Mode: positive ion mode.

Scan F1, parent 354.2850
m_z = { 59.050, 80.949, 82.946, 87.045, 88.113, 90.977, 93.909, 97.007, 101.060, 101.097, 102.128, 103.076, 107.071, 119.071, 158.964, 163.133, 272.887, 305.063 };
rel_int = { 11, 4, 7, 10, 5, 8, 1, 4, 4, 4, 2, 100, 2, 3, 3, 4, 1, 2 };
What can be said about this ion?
[M+NH4]+ of C17H36O6; best candidate, uncertain: CCCCOCCOCCOCOCCOCCOCCCC. (p = 0.61). RT 19.4 min. Collision energy 27.5.
Structure candidates for C17H36O6 [M+NH4]+, most likely first: CCCCOCCOCCOCOCCOCCOCCCC, p=0.61 | other, p=0.39
Peaks: 103.076 = C5H11O2+ | 101.060 = C5H9O2+ | 87.045 = C4H7O2+ | 59.050 = C3H7O+

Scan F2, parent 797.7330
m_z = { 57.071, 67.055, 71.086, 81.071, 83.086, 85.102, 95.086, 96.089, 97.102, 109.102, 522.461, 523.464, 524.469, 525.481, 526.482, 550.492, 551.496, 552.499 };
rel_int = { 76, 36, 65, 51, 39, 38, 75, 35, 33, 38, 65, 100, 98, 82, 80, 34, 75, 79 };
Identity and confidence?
By mass alone: 109.102 C8H13+, 97.102 C7H13+, 95.086 C7H11+, 85.102 C6H13+, 83.086 C6H11+, 81.071 C6H9+, 71.086 C5H11+, 67.055 C5H7+. RT 19.5 min. Collision energy 27.5.

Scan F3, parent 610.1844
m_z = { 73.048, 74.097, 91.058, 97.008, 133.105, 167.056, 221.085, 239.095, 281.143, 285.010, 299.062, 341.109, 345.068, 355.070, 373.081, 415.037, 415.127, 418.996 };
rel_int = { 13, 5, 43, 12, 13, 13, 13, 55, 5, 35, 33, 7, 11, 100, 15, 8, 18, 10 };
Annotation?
Reads as siloxane background ion. (p = 0.95). RT 19.5 min. Collision energy 27.5.

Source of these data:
Species: Homo sapiens
Acquired on: Thermo Q Exactive Orbitrap
Study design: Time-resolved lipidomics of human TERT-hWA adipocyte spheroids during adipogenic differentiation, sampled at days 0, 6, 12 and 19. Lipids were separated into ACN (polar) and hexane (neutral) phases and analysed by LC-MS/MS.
Run details: strain: TERT-hWA; time: day 6; extract: hexane phase; treatment: adipogenic differentiation cocktail; material: Adipocyte spheroids; method: hexane phase; reversed phase C18; positive mode
Dataset: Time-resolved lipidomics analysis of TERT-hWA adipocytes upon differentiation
